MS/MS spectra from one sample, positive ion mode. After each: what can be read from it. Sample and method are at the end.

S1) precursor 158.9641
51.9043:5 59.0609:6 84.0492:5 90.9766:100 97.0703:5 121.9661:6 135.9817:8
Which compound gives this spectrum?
Likely inorganic or metal-containing ion. Elutes at 578 s.

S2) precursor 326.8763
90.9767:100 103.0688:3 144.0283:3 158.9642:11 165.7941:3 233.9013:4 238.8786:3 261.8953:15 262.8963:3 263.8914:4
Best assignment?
Likely inorganic or metal-containing ion. Elutes at 578 s.

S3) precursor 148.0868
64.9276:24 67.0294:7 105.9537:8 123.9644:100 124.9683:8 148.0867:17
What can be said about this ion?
Composition C8H10N3+; not identified further. A better scan would help confirm this. Some main peaks are unassigned, so the spectrum may be mixed. Elutes at 582 s.

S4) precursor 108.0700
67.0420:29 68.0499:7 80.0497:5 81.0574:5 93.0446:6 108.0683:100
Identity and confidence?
By mass alone: 93.0446 C5H5N2+, 80.0497 C5H6N+, 68.0499 C4H6N+. Elutes at 583 s.

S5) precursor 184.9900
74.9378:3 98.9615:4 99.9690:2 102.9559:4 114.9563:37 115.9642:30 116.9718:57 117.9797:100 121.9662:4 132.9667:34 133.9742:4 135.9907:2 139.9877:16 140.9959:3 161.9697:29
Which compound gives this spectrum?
Likely inorganic or metal-containing ion. Elutes at 590 s.

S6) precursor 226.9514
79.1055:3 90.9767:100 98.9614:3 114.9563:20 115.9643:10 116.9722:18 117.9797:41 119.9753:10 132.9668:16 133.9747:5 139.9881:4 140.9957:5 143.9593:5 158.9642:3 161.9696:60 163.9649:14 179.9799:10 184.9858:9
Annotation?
Likely inorganic or metal-containing ion. Elutes at 598 s.

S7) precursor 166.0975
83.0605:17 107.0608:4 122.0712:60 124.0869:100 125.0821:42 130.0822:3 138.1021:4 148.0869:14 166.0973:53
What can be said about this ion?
Likely formula C8H11N3O ([M+H]+, ion C8H12N3O+). Elutes at 601 s.
Ranked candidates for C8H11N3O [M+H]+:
N-[(2-methylpyrimidin-4-yl)methyl]acetamide, CC(=O)NCc1ccnc(C)n1, p=0.05
CC(=O)Cc1cnc(C)nc1N (in silico), p=0.05
Cc1ncc(CCC=O)c(N)n1 (in silico), p=0.03
other, p=0.87
Annotated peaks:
m/z 83.0605 C4H7N2+
m/z 122.0712 C6H8N3+
m/z 124.0869 C6H10N3+
m/z 138.1021 C7H12N3+
m/z 148.0869 C8H10N3+
m/z 166.0973 C8H12N3O+ (precursor)

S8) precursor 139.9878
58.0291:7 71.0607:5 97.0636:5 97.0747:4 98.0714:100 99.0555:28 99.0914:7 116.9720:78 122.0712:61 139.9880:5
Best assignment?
Likely inorganic or metal-containing ion. A better scan would help confirm this. Elutes at 605 s.

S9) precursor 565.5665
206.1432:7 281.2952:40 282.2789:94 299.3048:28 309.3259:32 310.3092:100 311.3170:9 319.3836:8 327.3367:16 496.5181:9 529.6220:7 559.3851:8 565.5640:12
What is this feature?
[M+H]+ of C36H72N2O2; probably N-[2-(hexadecanoylamino)ethyl]octadecanamide, CCCCCCCCCCCCCCCCCC(=O)NCCNC(=O)CCCCCCCCCCCCCCC or a near isomer. Class: Fatty Acyls. Elutes at 606 s.
Ranked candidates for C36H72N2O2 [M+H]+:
N-[2-(hexadecanoylamino)ethyl]octadecanamide, CCCCCCCCCCCCCCCCCC(=O)NCCNC(=O)CCCCCCCCCCCCCCC, p=0.73
other, p=0.27
Annotated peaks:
m/z 281.2952 C18H37N2+
m/z 282.2789 C18H36NO+
m/z 299.3048 C18H39N2O+
m/z 309.3259 C20H41N2+
m/z 310.3092 C20H40NO+
m/z 327.3367 C20H43N2O+
m/z 565.5640 C36H73N2O2+ (precursor)

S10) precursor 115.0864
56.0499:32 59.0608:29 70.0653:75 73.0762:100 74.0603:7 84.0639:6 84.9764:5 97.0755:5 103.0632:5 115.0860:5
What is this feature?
Likely formula C5H10N2O ([M+H]+, ion C5H11N2O+). Elutes at 607 s.
Ranked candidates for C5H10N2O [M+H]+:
N-ethanimidoyl-N-methylacetamide, CC(=N)N(C)C(C)=O, p=0.10
other, p=0.90
Annotated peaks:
m/z 56.0499 C3H6N+
m/z 59.0608 C2H7N2+
m/z 70.0653 C4H8N+
m/z 73.0762 C3H9N2+
m/z 74.0603 C3H8NO+
m/z 97.0755 C5H9N2+
m/z 115.0860 C5H11N2O+ (precursor)

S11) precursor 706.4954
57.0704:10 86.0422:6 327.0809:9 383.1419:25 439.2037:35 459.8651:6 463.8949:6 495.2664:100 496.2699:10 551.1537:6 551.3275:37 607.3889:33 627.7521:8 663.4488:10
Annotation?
By mass alone: 57.0704 C4H9+. Ranked ion formulas (unconfirmed): C44H69NO4P+ (67% of fragment height). Elutes at 610 s.

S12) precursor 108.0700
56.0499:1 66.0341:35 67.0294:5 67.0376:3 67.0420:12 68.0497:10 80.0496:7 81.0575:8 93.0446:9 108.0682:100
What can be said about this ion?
By mass alone: 93.0446 C5H5N2+, 80.0496 C5H6N+, 68.0497 C4H6N+, 67.0294 C3H3N2+, 66.0341 C4H4N+. Elutes at 613 s.

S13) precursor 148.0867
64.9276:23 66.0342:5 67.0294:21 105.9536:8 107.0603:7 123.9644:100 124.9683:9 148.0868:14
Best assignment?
Tentative composition C8H10N3+. Some main peaks are unassigned, so the spectrum may be mixed. Elutes at 614 s.

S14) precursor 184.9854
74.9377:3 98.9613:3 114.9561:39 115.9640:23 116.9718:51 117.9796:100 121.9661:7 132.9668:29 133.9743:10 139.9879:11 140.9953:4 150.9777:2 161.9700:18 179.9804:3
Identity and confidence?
Likely inorganic or metal-containing ion. Elutes at 621 s.

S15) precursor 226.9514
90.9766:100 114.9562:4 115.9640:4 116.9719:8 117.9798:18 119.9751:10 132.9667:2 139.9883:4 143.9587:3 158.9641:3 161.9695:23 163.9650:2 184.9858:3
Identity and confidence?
Likely inorganic or metal-containing ion. Elutes at 628 s.

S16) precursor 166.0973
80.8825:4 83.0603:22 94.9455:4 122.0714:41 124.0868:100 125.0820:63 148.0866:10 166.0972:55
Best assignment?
Likely formula C8H11N3O ([M+H]+, ion C8H12N3O+). Elutes at 631 s.
Ranked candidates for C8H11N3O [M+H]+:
N-[(2-methylpyrimidin-4-yl)methyl]acetamide, CC(=O)NCc1ccnc(C)n1, p=0.05
CC(=O)Cc1cnc(C)nc1N (in silico), p=0.05
Cc1ncc(CCC=O)c(N)n1 (in silico), p=0.03
other, p=0.87
Annotated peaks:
m/z 83.0603 C4H7N2+
m/z 122.0714 C6H8N3+
m/z 124.0868 C6H10N3+
m/z 148.0866 C8H10N3+
m/z 166.0972 C8H12N3O+ (precursor)

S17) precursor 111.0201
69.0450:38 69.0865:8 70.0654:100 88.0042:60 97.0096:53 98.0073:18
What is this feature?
Unassigned. Elutes at 634 s.

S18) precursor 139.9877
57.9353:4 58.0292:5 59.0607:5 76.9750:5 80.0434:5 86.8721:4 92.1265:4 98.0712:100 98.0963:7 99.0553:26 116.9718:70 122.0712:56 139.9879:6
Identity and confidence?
Likely inorganic or metal-containing ion. A better scan would help confirm this. Elutes at 636 s.

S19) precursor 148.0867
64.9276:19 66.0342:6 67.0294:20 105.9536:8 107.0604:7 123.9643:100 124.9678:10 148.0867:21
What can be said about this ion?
Tentative composition C8H10N3+. Some main peaks are unassigned, so the spectrum may be mixed. Elutes at 644 s.

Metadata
Sample origin: Homo sapiens
Mass spectrometer: Q Exactive
Extract: 80% methanol
Time: 12:00 h
Material: saliva
Project: SEED - Saliva Dataset
Tags: saliva, human, SEED
